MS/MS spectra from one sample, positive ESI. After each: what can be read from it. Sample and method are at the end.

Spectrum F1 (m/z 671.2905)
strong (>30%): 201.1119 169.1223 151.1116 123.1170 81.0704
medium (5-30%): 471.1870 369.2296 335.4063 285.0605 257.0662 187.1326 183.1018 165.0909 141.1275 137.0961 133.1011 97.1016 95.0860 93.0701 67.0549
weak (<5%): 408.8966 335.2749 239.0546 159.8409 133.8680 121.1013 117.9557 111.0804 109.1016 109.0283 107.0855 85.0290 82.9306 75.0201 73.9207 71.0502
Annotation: Formula candidates: C32H47O15+ (score 0.83, explains 93%). Top candidate: [M+H]+ of C32H46O15. Assuming C32H47O15+: peaks explained: 471.1870 C22H31O11+, 285.0605 C12H13O8+, 257.0662 C11H13O7+, 239.0546 C11H11O6+, 201.1119 C10H17O4+, 187.1326 C10H19O3+, 183.1018 C10H15O3+, 169.1223 C10H17O2+, 165.0909 C10H13O2+, 151.1116 C10H15O+, 141.1275 C9H17O+, 137.0961 C9H13O+, 133.1011 C10H13+, 123.1170 C9H15+, 111.0804 C7H11O+, 109.0283 C6H5O2+, 97.1016 C7H13+, 95.0860 C7H11+, 93.0701 C7H9+, 85.0290 C4H5O2+, 81.0704 C6H9+, 67.0549 C5H7+. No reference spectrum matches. tR 355 s.

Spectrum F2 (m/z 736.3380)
strong (>30%): 327.1435 [C16H23O7+] 201.1120 [C10H17O4+] 187.1327 [C10H19O3+] 169.1223 [C10H17O2+] 165.0910 [C10H13O2+] 151.1117 [C10H15O+] 123.1170 [C9H15+]
medium (5-30%): 369.2268 [C20H33O6+] 345.1528 309.1326 [C16H21O6+] 215.1276 [C11H19O4+] 211.0962 [C11H15O4+] 197.1166 [C11H17O3+] 183.1017 [C10H15O3+] 137.0962 [C9H13O+] 121.1016 [C9H13+] 97.0289 [C5H5O2+] 95.0859 [C7H11+] 81.0704 [C6H9+]
weak (<5%): 529.2664 [C26H41O11+] 351.2159 341.1626 299.1491 167.1070 161.0447 155.1064 149.0965 141.1279 133.1016 127.0397 125.1329 109.1017 97.1018 93.0706 [C7H9+] 85.0290 67.0551
Annotation: Best ion formula, uncertain: C33H54NO17+. Estimated probability 0.68. tR 331 s.

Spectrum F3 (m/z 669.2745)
strong (>30%): 211.0966 [C11H15O4+] 165.0910 [C10H13O2+] 123.1170 [C9H15+] 81.0705 [C6H9+]
medium (5-30%): 345.1536 [C16H25O8+] 327.1436 [C16H23O7+] 309.1333 [C16H21O6+] 193.0864 [C11H13O3+] 183.1024 [C10H15O3+] 169.1219 [C10H17O2+] 151.1114 [C10H15O+] 149.0966 [C10H13O+] 147.0804 [C10H11O+] 137.0959 [C9H13O+] 121.1013 [C9H13+] 119.0858 [C9H11+] 109.1015 [C8H13+] 95.0859 [C7H11+] 93.0703 [C7H9+]
weak (<5%): 463.2304 418.7321 299.1480 159.0285 154.0279 125.0963 115.9072 107.0494 [C7H7O+] 97.0285 85.0652 67.0549 [C5H7+] 57.0706
Annotation: Best ion formula, uncertain: C32H45O15+. Estimated probability 0.58. tR 329 s.

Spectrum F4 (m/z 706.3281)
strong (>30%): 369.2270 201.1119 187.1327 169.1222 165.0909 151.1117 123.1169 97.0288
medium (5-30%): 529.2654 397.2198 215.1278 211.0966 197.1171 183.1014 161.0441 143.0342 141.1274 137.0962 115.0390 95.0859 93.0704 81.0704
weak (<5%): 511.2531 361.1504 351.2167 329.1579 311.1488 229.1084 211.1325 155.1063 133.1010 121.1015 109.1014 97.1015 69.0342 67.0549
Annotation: Formula candidates: C32H52NO16+ (score 0.74, explains 98%). Top candidate: [M+NH4]+ of C32H48O16. Assuming C32H52NO16+: peaks explained: 529.2654 C26H41O11+, 369.2270 C20H33O6+, 351.2167 C20H31O5+, 215.1278 C11H19O4+, 211.1325 C12H19O3+, 211.0966 C11H15O4+, 201.1119 C10H17O4+, 197.1171 C11H17O3+, 187.1327 C10H19O3+, 183.1014 C10H15O3+, 169.1222 C10H17O2+, 165.0909 C10H13O2+, 161.0441 C6H9O5+, 151.1117 C10H15O+, 143.0342 C6H7O4+, 141.1274 C9H17O+, 137.0962 C9H13O+, 123.1169 C9H15+, 115.0390 C5H7O3+, 109.1014 C8H13+, 97.1015 C7H13+, 97.0288 C5H5O2+, 95.0859 C7H11+, 93.0704 C7H9+, 81.0704 C6H9+. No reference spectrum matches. tR 327 s.

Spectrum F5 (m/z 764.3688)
strong (>30%): 369.2266 [C20H33O6+] 327.1436 [C16H23O7+] 201.1118 [C10H17O4+] 187.1329 [C10H19O3+] 169.1224 [C10H17O2+] 165.0910 [C10H13O2+] 151.1113 [C10H15O+] 123.1170 [C9H15+]
medium (5-30%): 764.3690 [precursor] 652.5862 516.8726 367.0013 [C7H11O17+] 226.1015 215.1276 [C11H19O4+] 211.0959 [C11H15O4+] 197.1174 [C11H17O3+] 193.9875 192.0486 183.1016 [C10H15O3+] 137.0963 [C9H13O+] 97.0285 [C5H5O2+] 95.0860 [C7H11+] 81.0706 [C6H9+] 67.0554 62.0504
Annotation: Best ion formula, uncertain: C35H58NO17+. Estimated probability 0.51. tR 329 s.

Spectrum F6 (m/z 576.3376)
strong (>30%): 369.2269 [C20H33O6+] 201.1121 [C10H17O4+] 187.1330 [C10H19O3+] 169.1223 [C10H17O2+] 151.1117 [C10H15O+] 123.1169 [C9H15+]
medium (5-30%): 576.3406 [precursor] 339.1954 331.1750 [C16H27O7+] 228.0920 183.1016 [C10H15O3+] 165.0908 [C10H13O2+] 141.1277 [C9H17O+] 137.0958 [C9H13O+] 109.1015 [C8H13+] 97.1019 [C7H13+] 95.0857 [C7H11+] 81.0704 [C6H9+]
weak (<5%): 186.8981
Annotation: Best ion formula, uncertain: C28H50NO11+. Estimated probability 0.51. tR 336 s.

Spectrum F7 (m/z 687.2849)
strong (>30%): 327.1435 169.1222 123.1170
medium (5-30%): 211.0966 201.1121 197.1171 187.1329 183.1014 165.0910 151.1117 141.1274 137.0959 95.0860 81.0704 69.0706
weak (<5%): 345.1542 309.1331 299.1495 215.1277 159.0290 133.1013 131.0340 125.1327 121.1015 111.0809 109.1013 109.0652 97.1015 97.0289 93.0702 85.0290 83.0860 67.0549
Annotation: Formula candidates: C32H47O16+ (score 0.84, explains 100%). Top candidate: [M+H]+ of C32H46O16. Assuming C32H47O16+: main product ions: 345.1542 C16H25O8+, 327.1435 C16H23O7+, 211.0966 C11H15O4+, 201.1121 C10H17O4+, 197.1171 C11H17O3+, 187.1329 C10H19O3+, 183.1014 C10H15O3+, 169.1222 C10H17O2+, 165.0910 C10H13O2+, 151.1117 C10H15O+, 141.1274 C9H17O+, 137.0959 C9H13O+, 125.1327 C9H17+, 123.1170 C9H15+, 109.1013 C8H13+, 97.1015 C7H13+, 95.0860 C7H11+, 93.0702 C7H9+, 83.0860 C6H11+, 81.0704 C6H9+, 69.0706 C5H9+. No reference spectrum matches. tR 329 s.

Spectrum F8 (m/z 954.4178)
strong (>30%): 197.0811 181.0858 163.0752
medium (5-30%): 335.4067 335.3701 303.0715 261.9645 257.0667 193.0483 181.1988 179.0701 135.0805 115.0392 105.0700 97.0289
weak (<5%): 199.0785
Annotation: Fragments with one fitting formula: 115.0392 C5H7O3+, 105.0700 C8H9+, 97.0289 C5H5O2+. No confident formula. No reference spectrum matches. tR 334 s.

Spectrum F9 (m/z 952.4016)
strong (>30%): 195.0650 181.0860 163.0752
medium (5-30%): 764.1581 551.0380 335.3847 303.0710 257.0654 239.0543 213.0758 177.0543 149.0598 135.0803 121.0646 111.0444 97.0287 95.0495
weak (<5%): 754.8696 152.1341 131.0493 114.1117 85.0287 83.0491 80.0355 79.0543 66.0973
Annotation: Fragments with one fitting formula: 111.0444 C6H7O2+, 97.0287 C5H5O2+, 95.0495 C6H7O+. No confident formula. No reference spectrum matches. tR 345 s.

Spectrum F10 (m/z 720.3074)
strong (>30%): 437.2166 [C23H33O8+] 343.1393 [C16H23O8+] 297.1336 [C15H21O6+] 255.1224 [C13H19O5+] 237.1121 [C13H17O4+] 165.0910 [C10H13O2+] 123.1171 [C9H15+]
medium (5-30%): 525.2273 419.2038 397.1475 325.1264 315.1432 [C15H23O7+] 238.7714 211.0966 [C11H15O4+] 204.8390 201.1120 [C10H17O4+] 183.1022 [C10H15O3+] 167.1063 [C10H15O2+] 163.1123 [C11H15O+] 151.1120 [C10H15O+] 149.0963 [C10H13O+] 143.8960 142.0646 137.0962 [C9H13O+] 121.1015 [C9H13+] 95.0860 [C7H11+] 81.0705 [C6H9+]
weak (<5%): 56.9396 52.9608 52.9090
Annotation: Best ion formula, uncertain: C32H50NO17+. Estimated probability 0.51. tR 351 s.

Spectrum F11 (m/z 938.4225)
strong (>30%): 181.0858 [C10H13O3+] 163.0753 [C10H11O2+]
medium (5-30%): 257.0645 [C11H13O7+] 135.0806 [C9H11O+] 97.0288 [C5H5O2+] 94.0657
weak (<5%): 361.1639 323.1124 239.0545 [C11H11O6+] 161.0442 139.0753 115.0391 107.0858 95.0497
Annotation: Best ion formula, uncertain: C42H68NO22+. Another ion of the same compound would help confirm this. Estimated probability 0.78. tR 348 s.

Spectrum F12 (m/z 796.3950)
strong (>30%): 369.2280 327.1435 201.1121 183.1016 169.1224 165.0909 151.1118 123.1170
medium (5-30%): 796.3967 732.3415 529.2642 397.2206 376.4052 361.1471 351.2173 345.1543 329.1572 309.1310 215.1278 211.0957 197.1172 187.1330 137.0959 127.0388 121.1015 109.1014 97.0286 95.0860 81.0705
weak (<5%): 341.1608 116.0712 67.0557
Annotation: Fragments with one fitting formula: 123.1170 C9H15+, 121.1015 C9H13+, 109.1014 C8H13+, 97.0286 C5H5O2+, 95.0860 C7H11+, 81.0705 C6H9+. No confident formula. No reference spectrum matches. tR 330 s.

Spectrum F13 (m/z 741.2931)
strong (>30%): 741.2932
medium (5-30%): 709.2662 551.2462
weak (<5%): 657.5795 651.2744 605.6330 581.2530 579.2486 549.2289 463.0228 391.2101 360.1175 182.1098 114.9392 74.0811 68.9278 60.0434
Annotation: Neutral losses: CH4O to 709.2662. Formula candidates: C30H49N2O19+ (score 0.16, explains 77%). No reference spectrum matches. tR 332 s.

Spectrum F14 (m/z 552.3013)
strong (>30%): 181.0858 [C10H13O3+]
medium (5-30%): 199.0964 [C10H15O4+] 163.0751 [C10H11O2+] 135.0802 [C9H11O+]
weak (<5%): 359.1340 341.1234 265.1418 209.0805 198.1125 161.0447 149.1329 117.0700 107.0859 97.0286
Annotation: Likely formula C25H42O12 ([M+NH4]+, ion C25H46NO12+). A better scan would help confirm this. Estimated probability 0.82. tR 338 s.
Chance of each structure for C25H42O12 [M+NH4]+: 3-hydroxy-beta-ionol 3-[glucosyl-(1->6)-glucoside], CC1=C(C=CC(C)O)C(C)(C)CC(OC2OC(COC3OC(CO)C(O)C(O)C3O)C(O)C(O)C2O)C1, p=0.11; none of these, p=0.89

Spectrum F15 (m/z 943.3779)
strong (>30%): 739.2419 [C32H44NaO18+]
medium (5-30%): 943.3763 [precursor] 841.3060 559.1600 557.1494 381.1161 [C16H22NaO9+] 335.3936
weak (<5%): 510.7603 499.1347 465.8062 228.0751 192.9965 92.9562 82.9387
Annotation: Likely formula C42H64O22 ([M+Na]+, ion C42H64NaO22+). Estimated probability 0.72. tR 346 s.

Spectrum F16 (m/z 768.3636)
strong (>30%): 327.1435 [C16H23O7+] 201.1120 [C10H17O4+] 169.1223 [C10H17O2+] 165.0909 [C10H13O2+] 151.1117 [C10H15O+] 123.1170 [C9H15+]
medium (5-30%): 369.2280 [C20H33O6+] 345.1547 [C16H25O8+] 215.1275 [C11H19O4+] 211.0964 [C11H15O4+] 197.1174 [C11H17O3+] 187.1327 [C10H19O3+] 183.1016 [C10H15O3+] 137.0960 [C9H13O+] 97.0288 [C5H5O2+] 95.0860 [C7H11+] 81.0704 [C6H9+]
weak (<5%): 529.2636 397.2215 [C21H33O7+] 361.1487 351.2176 341.1618 329.1590 309.1333 [C16H21O6+] 299.1490 229.1071 173.0444 141.1277 [C9H17O+] 133.1014 127.0388 125.1326 121.1013 109.1014 [C8H13+] 97.1016 93.0703 67.0549
Annotation: Likely formula C34H54O18 ([M+NH4]+, ion C34H58NO18+). Estimated probability 0.79. tR 329 s.

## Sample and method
Organism: Valeriana officinalis
Mass spectrometer: Orbitrap Fusion
Material: stem
Setting: botanical garden, adult live plants
Project: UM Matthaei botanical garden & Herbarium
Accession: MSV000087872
